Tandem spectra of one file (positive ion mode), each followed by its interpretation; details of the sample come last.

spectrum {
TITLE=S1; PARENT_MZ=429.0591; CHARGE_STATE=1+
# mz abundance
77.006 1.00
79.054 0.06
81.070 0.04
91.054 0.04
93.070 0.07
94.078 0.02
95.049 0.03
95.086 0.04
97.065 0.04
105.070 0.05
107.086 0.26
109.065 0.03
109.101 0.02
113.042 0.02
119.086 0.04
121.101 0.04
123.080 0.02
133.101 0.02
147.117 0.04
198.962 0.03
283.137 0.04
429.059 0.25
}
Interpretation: By mass alone: 107.086 C8H11+, 93.070 C7H9+, 79.054 C6H7+. Ranked ion formulas (unconfirmed): C22H19Cl2N2OS+, score 0.36. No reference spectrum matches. tR 8.1 min.

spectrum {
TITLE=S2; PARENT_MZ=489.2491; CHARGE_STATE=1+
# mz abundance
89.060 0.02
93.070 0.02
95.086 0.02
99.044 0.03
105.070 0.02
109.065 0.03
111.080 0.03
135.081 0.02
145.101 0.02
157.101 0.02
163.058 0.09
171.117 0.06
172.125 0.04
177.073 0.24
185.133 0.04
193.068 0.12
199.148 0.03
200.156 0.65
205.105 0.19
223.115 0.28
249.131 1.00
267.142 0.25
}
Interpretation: By mass alone: 171.117 C13H15+. Ranked ion formulas (unconfirmed): C28H41O3S2+, score 0.09. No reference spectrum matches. tR 8.1 min.

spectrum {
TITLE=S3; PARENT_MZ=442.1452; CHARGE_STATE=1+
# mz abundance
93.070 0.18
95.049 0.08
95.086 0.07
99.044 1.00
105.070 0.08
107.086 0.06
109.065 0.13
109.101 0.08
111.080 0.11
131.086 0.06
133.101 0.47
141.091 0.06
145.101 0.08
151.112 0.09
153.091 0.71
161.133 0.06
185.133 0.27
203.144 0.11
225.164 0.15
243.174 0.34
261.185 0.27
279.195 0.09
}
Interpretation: By mass alone: 161.133 C12H17+, 153.091 C9H13O2+, 151.112 C10H15O+, 145.101 C11H13+, 141.091 C8H13O2+, 133.101 C10H13+, 131.086 C10H11+, 111.080 C7H11O+, 109.101 C8H13+, 109.065 C7H9O+, 107.086 C8H11+, 105.070 C8H9+, 99.044 C5H7O2+, 95.086 C7H11+, 95.049 C6H7O+, 93.070 C7H9+. Ranked ion formulas (unconfirmed): C21H29ClNO5S+, score 0.08. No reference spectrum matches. tR 8.2 min.

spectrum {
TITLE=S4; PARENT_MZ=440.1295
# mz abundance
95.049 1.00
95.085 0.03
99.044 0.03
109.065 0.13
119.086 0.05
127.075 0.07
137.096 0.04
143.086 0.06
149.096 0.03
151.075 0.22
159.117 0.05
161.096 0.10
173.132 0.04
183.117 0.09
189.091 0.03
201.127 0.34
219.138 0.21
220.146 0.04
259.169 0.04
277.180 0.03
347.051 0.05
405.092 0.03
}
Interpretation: By mass alone: 151.075 C9H11O2+, 143.086 C11H11+, 127.075 C7H11O2+, 109.065 C7H9O+, 95.049 C6H7O+. Ranked ion formulas (unconfirmed): C14H28NNaO11P+, score 0.26; C18H22N3O10+, score 0.13. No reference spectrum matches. tR 8.2 min.

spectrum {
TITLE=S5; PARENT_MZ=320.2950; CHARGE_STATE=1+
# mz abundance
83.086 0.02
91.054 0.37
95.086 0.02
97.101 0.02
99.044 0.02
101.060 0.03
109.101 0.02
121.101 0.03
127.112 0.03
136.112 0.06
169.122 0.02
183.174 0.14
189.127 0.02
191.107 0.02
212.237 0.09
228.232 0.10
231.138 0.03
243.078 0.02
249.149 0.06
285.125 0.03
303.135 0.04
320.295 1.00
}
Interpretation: Ion C21H38NO+, likely [M]+ of C21H38NO; structure open. (p = 0.85). tR 8.2 min.
Peak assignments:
  83.086 = C6H11+
  91.054 = C7H7+
  95.086 = C7H11+
  97.101 = C7H13+
  109.101 = C8H13+
  121.101 = C9H13+
  127.112 = C8H15O+
  136.112 = C9H14N+
  183.174 = C12H23O+
  212.237 = C14H30N+
  228.232 = C14H30NO+
  320.295 = C21H38NO+ precursor

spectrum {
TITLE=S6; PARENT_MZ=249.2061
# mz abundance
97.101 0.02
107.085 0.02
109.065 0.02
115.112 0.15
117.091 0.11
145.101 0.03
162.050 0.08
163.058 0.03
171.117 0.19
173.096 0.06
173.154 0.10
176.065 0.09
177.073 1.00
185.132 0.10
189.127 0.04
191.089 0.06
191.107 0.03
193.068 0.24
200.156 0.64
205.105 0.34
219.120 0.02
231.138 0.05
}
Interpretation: Ion C13H29O4+, likely [M+H]+ of C13H28O4; structure open. Some main peaks are unassigned, so the spectrum may be mixed. tR 8.2 min.

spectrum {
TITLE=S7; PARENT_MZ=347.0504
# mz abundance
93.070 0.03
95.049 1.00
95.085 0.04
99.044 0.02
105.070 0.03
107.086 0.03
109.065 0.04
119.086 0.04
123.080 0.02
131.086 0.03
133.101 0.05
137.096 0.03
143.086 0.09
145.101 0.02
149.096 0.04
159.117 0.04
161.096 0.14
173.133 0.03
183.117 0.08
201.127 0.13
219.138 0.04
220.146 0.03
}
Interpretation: By mass alone: 143.086 C11H11+, 95.049 C6H7O+. Ranked ion formulas (unconfirmed): C15H16BrN4O+, score 0.32. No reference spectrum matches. tR 8.2 min.

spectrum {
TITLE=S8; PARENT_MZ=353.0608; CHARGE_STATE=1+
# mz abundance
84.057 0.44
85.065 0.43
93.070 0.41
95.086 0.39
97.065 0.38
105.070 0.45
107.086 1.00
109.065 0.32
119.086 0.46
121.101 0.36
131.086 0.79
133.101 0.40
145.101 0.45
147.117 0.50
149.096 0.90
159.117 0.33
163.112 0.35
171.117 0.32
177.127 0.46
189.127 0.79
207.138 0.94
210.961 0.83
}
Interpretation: By mass alone: 149.096 C10H13O+, 147.117 C11H15+, 145.101 C11H13+, 133.101 C10H13+, 131.086 C10H11+, 121.101 C9H13+, 119.086 C9H11+, 109.065 C7H9O+, 107.086 C8H11+, 105.070 C8H9+, 97.065 C6H9O+, 95.086 C7H11+, 93.070 C7H9+, 85.065 C5H9O+. No formula scored well. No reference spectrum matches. tR 8.2 min.

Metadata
Source given for the study: environmental samples
Acquired on: Q Exactive
Study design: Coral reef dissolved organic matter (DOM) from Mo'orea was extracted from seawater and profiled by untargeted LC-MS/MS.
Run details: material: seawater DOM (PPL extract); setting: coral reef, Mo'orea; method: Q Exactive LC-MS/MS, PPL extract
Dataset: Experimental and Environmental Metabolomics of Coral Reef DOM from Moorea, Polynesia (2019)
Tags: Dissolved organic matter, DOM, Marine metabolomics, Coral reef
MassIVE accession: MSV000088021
